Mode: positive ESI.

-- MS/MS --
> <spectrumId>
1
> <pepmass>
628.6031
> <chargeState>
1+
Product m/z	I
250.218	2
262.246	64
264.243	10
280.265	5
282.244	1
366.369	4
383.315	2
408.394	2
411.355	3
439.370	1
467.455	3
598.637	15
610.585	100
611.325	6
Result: The ion is C42H78NO2+. A better scan would help confirm this. Retention time: 23.9 min.

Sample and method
Sample origin: Homo sapiens
Instrument: LTQ Orbitrap Velos
Material: cultured cells (lipid extract)
Method: positive ion mode lipidomics, LC-MS/MS
Genotype: empty vector control
Strain: HEK293T cell line
Title: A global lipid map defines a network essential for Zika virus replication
